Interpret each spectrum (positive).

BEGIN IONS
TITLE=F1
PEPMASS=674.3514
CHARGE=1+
244.1293 100 C10H18N3O4+
70.0655 56 C4H8N+
147.0768 30 C5H11N2O3+
233.1285 16 C13H17N2O2+
227.1026 11 C10H15N2O4+
245.1326 8
130.0502 7 C5H8NO3+
504.2466 7 C24H34N5O7+ loss of C8H14N2O2
261.1235 6 C14H17N2O3+
72.0811 5 C4H10N+
END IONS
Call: [M+H]+ of C32H47N7O9; a weak lead is CC(N)C(=O)NC(C(=O)N1CCCC1C(=O)NC(Cc1ccc(O)cc1)C(=O)N1CCCC1C(=O)NC(CCC(N)=O)C(=O)O)C(C)C or something close to it. Likely class: Carboxylic acids and derivatives. RT 3.3 min.
Possible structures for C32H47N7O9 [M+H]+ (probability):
0.56 CC(N)C(=O)NC(C(=O)N1CCCC1C(=O)NC(Cc1ccc(O)cc1)C(=O)N1CCCC1C(=O)NC(CCC(N)=O)C(=O)O)C(C)C
0.44 something else

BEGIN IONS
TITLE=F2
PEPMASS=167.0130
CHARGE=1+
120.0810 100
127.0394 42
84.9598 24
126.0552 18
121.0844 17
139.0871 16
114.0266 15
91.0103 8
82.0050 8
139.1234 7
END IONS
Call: Unassigned. RT 2.7 min.

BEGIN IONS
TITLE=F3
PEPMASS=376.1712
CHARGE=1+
86.0965 100 C5H12N+
132.1023 59 C6H14NO2+
84.0445 30 C4H6NO+
70.0654 29 C4H8N+
102.0550 22 C4H8NO2+
312.1922 21
181.0610 20 C8H9N2O3+ loss of C7H17NO5
217.0823 20 C8H13N2O5+ loss of C7H13NO3
245.0769 20 C9H13N2O6+ loss of C6H13NO2
56.0500 19 C3H6N+
END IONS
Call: [M+H]+ of C15H25N3O8; a weak lead is Glu-Asp-Ile, CCC(C)C(NC(=O)C(CC(=O)O)NC(=O)C(N)CCC(=O)O)C(=O)O or something close to it. Likely class: Polypeptides. RT 2.2 min.
Possible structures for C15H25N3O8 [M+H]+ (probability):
0.27 Glu-Asp-Ile, CCC(C)C(NC(=O)C(CC(=O)O)NC(=O)C(N)CCC(=O)O)C(=O)O
0.08 Glu-Asp-Leu, CC(C)CC(NC(=O)C(CC(=O)O)NC(=O)C(N)CCC(=O)O)C(=O)O
0.65 something else

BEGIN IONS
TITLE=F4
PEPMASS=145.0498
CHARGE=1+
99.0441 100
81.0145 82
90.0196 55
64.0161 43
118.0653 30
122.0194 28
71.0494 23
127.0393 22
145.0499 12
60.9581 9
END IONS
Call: The ion is C6H9O4+. RT 2.3 min.

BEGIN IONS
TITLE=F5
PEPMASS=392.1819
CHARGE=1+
70.0655 100 C4H8N+
245.1134 69 C10H17N2O5+ loss of C9H9NO
120.0811 28 C8H10N+
86.0966 22 C5H12N+
392.1820 16 C19H26N3O6+ (precursor)
217.1334 14 C13H17N2O+ loss of C6H9NO5
110.0715 10 C5H8N3+
129.1025 10 C6H13N2O+
245.1281 10 C14H17N2O2+ loss of C5H9NO4
84.0809 8 C5H10N+
END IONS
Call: Likely formula C19H25N3O6 ([M+H]+, ion C19H26N3O6+). RT 3.1 min.
Possible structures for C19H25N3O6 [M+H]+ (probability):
0.09 Pro-Phe-Glu, O=C(O)CCC(NC(=O)C(Cc1ccccc1)NC(=O)C1CCCN1)C(=O)O
0.09 Pro-Glu-Phe, O=C(O)CCC(NC(=O)C1CCCN1)C(=O)NC(Cc1ccccc1)C(=O)O
0.03 COC(=O)C(CC(=O)O)NC(=O)C1CCCN1C(=O)C(N)Cc1ccccc1 (in silico)
0.79 something else

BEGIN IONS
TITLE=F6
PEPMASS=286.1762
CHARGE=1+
116.0708 100 C5H10NO2+ loss of C8H14N2O2
143.1182 36 C7H15N2O+ loss of C6H9NO3
86.0965 23 C5H12N+
70.0654 18 C4H8N+
171.1130 7 C8H15N2O2+ loss of C5H9NO2
117.0741 6
129.1026 4
144.1214 3
183.0590 3
269.0591 2
END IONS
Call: [M+H]+ of C13H23N3O4; a weak lead is Ala-Val-Pro, CC(N)C(=O)NC(C(=O)N1CCCC1C(=O)O)C(C)C or something close to it. Likely class: Carboxylic acids and derivatives. RT 2.9 min.
Possible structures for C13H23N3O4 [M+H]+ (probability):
0.51 Ala-Val-Pro, CC(N)C(=O)NC(C(=O)N1CCCC1C(=O)O)C(C)C
0.04 Val-Ala-Pro, CC(NC(=O)C(N)C(C)C)C(=O)N1CCCC1C(=O)O
0.04 CC(C)CC(N)C(=O)NCC(=O)N1CCCC1C(=O)O
0.41 something else

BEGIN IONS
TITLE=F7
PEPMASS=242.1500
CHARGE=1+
197.1290 100 C10H17N2O2+ loss of CH3NO
225.1234 88 C11H17N2O3+ loss of NH3
86.0965 56 C5H12N+ loss of C6H8N2O3
129.0661 39 C5H9N2O2+ loss of C6H11NO
84.0445 30 C4H6NO+ loss of C7H14N2O2
198.1324 12
226.1270 11
69.0702 6 C5H9+ loss of C6H11N3O3
242.1499 5 C11H20N3O3+ (precursor)
169.1335 4 C9H17N2O+ loss of C2H3NO2
END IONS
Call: [M+H]+ of C11H19N3O3; a weak lead is CC(C)CC1NC(=O)C(CCC(N)=O)NC1=O or something close to it. Likely class: Carboxylic acids and derivatives. RT 2.4 min.
Possible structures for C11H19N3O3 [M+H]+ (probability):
0.63 CC(C)CC1NC(=O)C(CCC(N)=O)NC1=O
0.03 3-(5-butan-2-yl-3,6-dioxopiperazin-2-yl)propanamide, CCC(C)C1NC(=O)C(CCC(N)=O)NC1=O (in silico)
0.34 something else

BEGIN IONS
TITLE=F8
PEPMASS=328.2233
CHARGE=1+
70.0654 100 C4H8N+
169.1338 52 C9H17N2O+ loss of C7H13NO3
229.1548 51 C11H21N2O3+ loss of C5H9NO
197.1291 28 C10H17N2O2+ loss of C6H13NO2
72.0811 18 C4H10N+
328.2231 16 C16H30N3O4+ (precursor)
86.0965 15 C5H12N+
215.1392 12 C10H19N2O3+ loss of C6H11NO
116.0709 7 C5H10NO2+
230.1582 6
END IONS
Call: [M+H]+ of C16H29N3O4; a weak lead is Diprotin B, CC(C)CC(NC(=O)C1CCCN1C(=O)C(N)C(C)C)C(=O)O or something close to it. Likely class: Carboxylic acids and derivatives. RT 3.4 min.
Possible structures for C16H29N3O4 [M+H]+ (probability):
0.30 Diprotin B, CC(C)CC(NC(=O)C1CCCN1C(=O)C(N)C(C)C)C(=O)O
0.11 CCC(C)C(NC(=O)C1CCCN1C(=O)C(N)C(C)C)C(=O)O
0.59 something else

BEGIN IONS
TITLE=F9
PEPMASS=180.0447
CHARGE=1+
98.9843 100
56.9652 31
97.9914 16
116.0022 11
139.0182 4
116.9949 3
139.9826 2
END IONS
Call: Probably not a sample metabolite as such: calcium adduct ion, CaC6H10N3O+. RT 2.9 min.

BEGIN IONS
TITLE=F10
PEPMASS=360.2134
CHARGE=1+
70.0654 100 C4H8N+
247.1112 63
86.0965 24 C5H12N+
158.1178 14 C8H16NO2+
183.1498 13 C10H19N2O+ loss of C6H11NO5
211.1444 11 C11H19N2O2+ loss of C5H11NO4
248.1146 9
217.1331 8 C13H17N2O+ loss of C3H13NO5
116.0710 7 C5H10NO2+
201.1240 7 C9H17N2O3+ loss of C7H13NO3
END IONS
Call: Likely formula C16H29N3O6 ([M+H]+, ion C16H30N3O6+). RT 3.4 min.

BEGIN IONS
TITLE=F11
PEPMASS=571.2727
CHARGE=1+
187.1083 100 C8H15N2O3+
72.0811 59 C4H10N+
70.0655 44 C4H8N+
268.0929 17 C11H14N3O5+
367.1612 13
286.1039 11 C11H16N3O6+
188.1117 7
240.0975 6 C10H14N3O4+
86.0965 3
129.1028 3
END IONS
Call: Tentative composition C24H39N6O10+. RT 2.6 min.

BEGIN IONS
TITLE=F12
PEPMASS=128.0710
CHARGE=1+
82.0653 100 C5H8N+ loss of CH2O2
88.0758 87
128.0710 86 C6H10NO2+ (precursor)
70.0654 11 C4H8N+ loss of C2H2O2
86.0602 11 C4H8NO+ loss of C2H2O
86.0065 8
110.0603 7 C6H8NO+ loss of H2O
55.0548 7 C4H7+ loss of C2H3NO2
100.0758 7 C5H10NO+ loss of CO
83.0687 5
END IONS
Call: Likely formula C6H9NO2 ([M+H]+, ion C6H10NO2+). Likely class: Carboxylic acids and derivatives. RT 2.6 min.
Possible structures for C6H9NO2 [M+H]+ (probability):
0.10 2,3,4,5-tetrahydropyridine-2-carboxylic acid, O=C(O)C1CCCC=N1
0.06 4-methyl-2,3-dihydro-1H-pyrrole-2-carboxylic acid, CC1=CNC(C(=O)O)C1
0.84 something else

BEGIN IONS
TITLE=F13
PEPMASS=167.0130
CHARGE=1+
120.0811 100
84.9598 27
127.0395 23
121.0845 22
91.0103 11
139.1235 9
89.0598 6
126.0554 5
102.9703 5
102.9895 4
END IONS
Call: Not annotated. RT 2.2 min.

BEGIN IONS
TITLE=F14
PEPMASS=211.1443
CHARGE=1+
211.1445 100 C11H19N2O2+ (precursor)
81.0337 68 C5H5O+ loss of C6H14N2O
171.1130 28 C8H15N2O2+ loss of C3H4
70.0655 27 C4H8N+ loss of C7H11NO2
84.9598 20
86.0965 20 C5H12N+ loss of C6H7NO2
141.1026 17 C7H13N2O+ loss of C4H6O
88.9526 10
183.1495 10 C10H19N2O+ loss of CO
170.9856 9
END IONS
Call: Likely formula C11H18N2O2 ([M+H]+, ion C11H19N2O2+). Likely class: Carboxylic acids and derivatives. RT 2.5 min.

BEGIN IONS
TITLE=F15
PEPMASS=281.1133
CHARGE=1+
120.0811 100 C8H10N+ loss of C5H7NO5
166.0864 50 C9H12NO2+ loss of C4H5NO3
235.1078 42 C12H15N2O3+ loss of CH2O2
70.0655 35 C4H8N+
70.0291 24 C3H4NO+
281.1138 20 C13H17N2O5+ (precursor)
86.0965 18 C5H12N+ loss of C8H5NO5
84.0445 14 C4H6NO+ loss of C9H11NO4
129.1025 13 C6H13N2O+ loss of C7H4O4
72.0810 10 C4H10N+
END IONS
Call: Likely Asp-Phe, NC(CC(=O)O)C(=O)NC(Cc1ccccc1)C(=O)O or a close isomer (C13H16N2O5, [M+H]+). Likely class: Carboxylic acids and derivatives. RT 2.6 min.
Possible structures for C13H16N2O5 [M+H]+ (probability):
0.48 Asp-Phe, NC(CC(=O)O)C(=O)NC(Cc1ccccc1)C(=O)O
0.08 beta-aspartyl-phenylalanine, NC(CC(=O)NC(Cc1ccccc1)C(=O)O)C(=O)O
0.44 something else

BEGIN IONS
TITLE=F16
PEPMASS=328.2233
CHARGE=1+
116.0708 100 C5H10NO2+
185.1653 65 C10H21N2O+ loss of C6H9NO3
86.0965 65 C5H12N+
72.0810 32 C4H10N+
213.1601 25 C11H21N2O2+ loss of C5H9NO2
70.0654 13 C4H8N+
186.1687 7
117.0741 5
214.1636 4
87.0999 3
END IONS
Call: [M+H]+ of C16H29N3O4; a weak lead is Leu-Val-Pro, CC(C)CC(N)C(=O)NC(C(=O)N1CCCC1C(=O)O)C(C)C or something close to it. Likely class: Carboxylic acids and derivatives. RT 2.9 min.
Possible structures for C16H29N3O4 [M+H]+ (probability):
0.10 Ile-Val-Pro, CCC(C)C(N)C(=O)NC(C(=O)N1CCCC1C(=O)O)C(C)C
0.08 Val-Ile-Pro, CCC(C)C(NC(=O)C(N)C(C)C)C(=O)N1CCCC1C(=O)O
0.06 Leu-Val-Pro, CC(C)CC(N)C(=O)NC(C(=O)N1CCCC1C(=O)O)C(C)C
0.04 Val-Leu-Pro, CC(C)CC(NC(=O)C(N)C(C)C)C(=O)N1CCCC1C(=O)O
0.72 something else

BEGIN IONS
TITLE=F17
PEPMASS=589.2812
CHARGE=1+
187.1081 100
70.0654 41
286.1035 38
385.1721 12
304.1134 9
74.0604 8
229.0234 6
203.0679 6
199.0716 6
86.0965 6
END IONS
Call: Small ions: 86.0965 C5H12N+, 74.0604 C3H8NO+, 70.0654 C4H8N+. Commonly read as 70.0654 (proline immonium), though other structures fit. RT 2.3 min.

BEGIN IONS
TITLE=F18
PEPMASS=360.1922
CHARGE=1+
70.0654 100 C4H8N+
217.1336 62 C13H17N2O+ loss of C6H9NO3
245.1285 29 C14H17N2O2+ loss of C5H9NO2
116.0708 24 C5H10NO2+
120.0810 14 C8H10N+
263.1390 12 C14H19N2O3+ loss of C5H7NO
218.1371 9
360.1919 6 C19H26N3O4+ (precursor)
246.1321 5
71.0687 4
END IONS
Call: Likely Phe-Pro-Pro, NC(Cc1ccccc1)C(=O)N1CCCC1C(=O)N1CCCC1C(=O)O or a close isomer (C19H25N3O4, [M+H]+). Likely class: Polypeptides. RT 3.4 min.
Possible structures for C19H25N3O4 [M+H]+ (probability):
0.73 Phe-Pro-Pro, NC(Cc1ccccc1)C(=O)N1CCCC1C(=O)N1CCCC1C(=O)O
0.27 something else

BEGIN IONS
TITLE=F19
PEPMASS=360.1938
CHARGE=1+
70.0654 100 C4H8N+
229.1548 57 C11H21N2O3+ loss of C5H9NOS
217.1337 32 C13H17N2O+ loss of C3H13NO3S
104.0530 23 C4H10NS+
245.1285 16 C14H17N2O2+ loss of C2H13NO2S
360.1945 15 C16H30N3O4S+ (precursor)
116.0709 15 C5H10NO2+
263.1391 8 C14H19N2O3+ loss of C2H11NOS
120.0811 7 C8H10N+
230.1583 7
END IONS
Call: Likely formula C16H29N3O4S ([M+H]+, ion C16H30N3O4S+). RT 3.6 min.
Possible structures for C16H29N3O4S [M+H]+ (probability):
0.19 Met-Pro-Ile, CCC(C)C(NC(=O)C1CCCN1C(=O)C(N)CCSC)C(=O)O
0.08 Met-Pro-Leu, CSCCC(N)C(=O)N1CCCC1C(=O)NC(CC(C)C)C(=O)O
0.07 Met-Ile-Pro, CCC(C)C(NC(=O)C(N)CCSC)C(=O)N1CCCC1C(=O)O
0.03 Met-Leu-Pro, CSCCC(N)C(=O)NC(CC(C)C)C(=O)N1CCCC1C(=O)O
0.63 something else

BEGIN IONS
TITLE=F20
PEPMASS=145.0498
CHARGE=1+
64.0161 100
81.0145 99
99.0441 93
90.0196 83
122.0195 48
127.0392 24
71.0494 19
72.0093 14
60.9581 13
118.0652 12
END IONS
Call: The ion is C6H9O4+. Much of the strong signal is not assigned to this ion. RT 2.9 min.

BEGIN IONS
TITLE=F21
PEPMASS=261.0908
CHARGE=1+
86.0965 100 C5H12N+ loss of C5H5NO4S
70.0654 63 C4H8N+ loss of C6H9NO4S
167.0817 51 C8H11N2O2+ loss of C2H6O2S
84.0445 49 C4H6NO+ loss of C6H11NO3S
120.0811 32 C8H10N+ loss of C2H7NO4S
150.0587 29 C5H12NO2S+ loss of C5H5NO2
72.0810 21 C4H10N+ loss of C6H7NO4S
213.0874 14 C9H13N2O4+ loss of CH4S
110.0715 13
129.1026 13 C6H13N2O+ loss of C4H4O3S
END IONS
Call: Likely formula C10H16N2O4S ([M+H]+, ion C10H17N2O4S+). Likely class: Carboxylic acids and derivatives. RT 2.5 min.
Possible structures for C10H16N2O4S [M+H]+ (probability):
0.30 PyroGlu-Met, CSCCC(NC(=O)C1CCC(=O)N1)C(=O)O
0.70 something else

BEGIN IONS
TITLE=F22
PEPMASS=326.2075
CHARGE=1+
70.0654 100 C4H8N+
229.1547 78 C11H21N2O3+ loss of C5H7NO
326.2075 52 C16H28N3O4+ (precursor)
230.1583 9
126.0552 9 C6H8NO2+
98.0601 7 C5H8NO+
195.1135 5 C10H15N2O2+ loss of C6H13NO2
86.0965 4 C5H12N+
71.0687 4
167.1179 2
END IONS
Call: [M+H]+ of C16H27N3O4; a weak lead is Pro-Pro-Ile, CCC(C)C(NC(=O)C1CCCN1C(=O)C1CCCN1)C(=O)O or something close to it. Likely class: Polypeptides. RT 2.7 min.
Possible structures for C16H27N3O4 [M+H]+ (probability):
0.10 Pro-Pro-Ile, CCC(C)C(NC(=O)C1CCCN1C(=O)C1CCCN1)C(=O)O
0.08 Pro-Pro-Leu, CC(C)CC(NC(=O)C1CCCN1C(=O)C1CCCN1)C(=O)O
0.82 something else

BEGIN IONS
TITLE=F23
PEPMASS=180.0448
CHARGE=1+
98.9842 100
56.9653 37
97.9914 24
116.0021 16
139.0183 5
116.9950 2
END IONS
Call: Probably not a sample metabolite as such: calcium adduct ion, CaC6H10N3O+. RT 3.5 min.

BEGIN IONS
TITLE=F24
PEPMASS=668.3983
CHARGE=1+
70.0654 100 C4H8N+
183.1497 42 C10H19N2O+
86.0966 39 C5H12N+
211.1445 22 C11H19N2O2+
248.1241 15 C9H18N3O5+
98.0601 14 C5H8NO+
126.0553 10 C6H8NO2+
308.1963 9
147.0769 8 C5H11N2O3+
555.3143 6 C25H43N6O8+ loss of C6H11NO
END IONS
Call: [M+H]+ of C31H53N7O9; a weak lead is CCC(C)C(N)C(=O)N1CCCC1C(=O)N1CCCC1C(=O)NC(CC(C)C)C(=O)NC(C(=O)NC(CCC(N)=O)C(=O)O)C(C)O or something close to it. Likely class: Polypeptides. RT 3.6 min.
Possible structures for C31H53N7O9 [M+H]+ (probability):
0.20 CCC(C)C(N)C(=O)N1CCCC1C(=O)N1CCCC1C(=O)NC(CC(C)C)C(=O)NC(C(=O)NC(CCC(N)=O)C(=O)O)C(C)O
0.80 something else

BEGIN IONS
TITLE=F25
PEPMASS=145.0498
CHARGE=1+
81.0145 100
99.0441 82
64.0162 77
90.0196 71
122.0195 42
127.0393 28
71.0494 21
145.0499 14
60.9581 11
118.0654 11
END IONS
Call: The ion is C6H9O4+. Much of the strong signal is not assigned to this ion. RT 2.7 min.

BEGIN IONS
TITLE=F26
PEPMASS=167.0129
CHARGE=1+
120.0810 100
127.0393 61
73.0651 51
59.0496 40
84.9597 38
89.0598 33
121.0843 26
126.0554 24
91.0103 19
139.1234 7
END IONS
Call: Small ions: 59.0496 C3H7O+. RT 2.9 min.

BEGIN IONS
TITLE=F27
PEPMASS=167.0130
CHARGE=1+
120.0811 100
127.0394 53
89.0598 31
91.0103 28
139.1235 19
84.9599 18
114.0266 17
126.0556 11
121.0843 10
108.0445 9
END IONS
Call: No annotation. RT 3.7 min.

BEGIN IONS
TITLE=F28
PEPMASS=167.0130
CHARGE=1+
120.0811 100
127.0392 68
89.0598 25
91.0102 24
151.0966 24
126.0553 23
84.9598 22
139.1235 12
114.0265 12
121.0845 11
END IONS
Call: Unassigned. RT 3.3 min.

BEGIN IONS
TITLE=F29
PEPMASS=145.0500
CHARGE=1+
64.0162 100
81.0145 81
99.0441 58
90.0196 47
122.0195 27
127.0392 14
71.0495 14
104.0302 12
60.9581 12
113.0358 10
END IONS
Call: The ion is C6H9O4+. Much of the strong signal is not assigned to this ion. RT 3.4 min.

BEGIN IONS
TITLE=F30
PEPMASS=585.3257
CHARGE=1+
70.0654 100 C4H8N+
169.1338 55 C9H17N2O+
328.2230 33 C16H30N3O4+
197.1290 30 C10H17N2O2+
183.1495 25 C10H19N2O+
86.0965 24 C5H12N+
84.0445 21 C4H6NO+
72.0811 20 C4H10N+
217.1186 16 C9H17N2O4+
240.0981 14 C10H14N3O4+
END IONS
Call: [M+H]+ of C26H44N6O9; a weak lead is CC(C)CC(NC(=O)C(NC(=O)C1CCCN1C(=O)C(CCC(=O)O)NC(=O)C(N)CCC(N)=O)C(C)C)C(=O)O or something close to it. RT 3.6 min.
Possible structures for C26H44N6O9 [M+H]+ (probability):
0.10 CC(C)CC(NC(=O)C(NC(=O)C1CCCN1C(=O)C(CCC(=O)O)NC(=O)C(N)CCC(N)=O)C(C)C)C(=O)O
0.90 something else

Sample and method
Species: Staphylococcus aureus
Instrument: Q Exactive
Preparation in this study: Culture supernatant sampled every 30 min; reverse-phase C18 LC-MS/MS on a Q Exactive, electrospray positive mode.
Strain: USA300
Time: 190 min
Medium: RPMI + 10% LB
Material: culture supernatant
Method: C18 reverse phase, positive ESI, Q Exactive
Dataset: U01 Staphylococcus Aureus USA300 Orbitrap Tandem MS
Keywords: RPMI, CA-MHB, Exometabolomics
MassIVE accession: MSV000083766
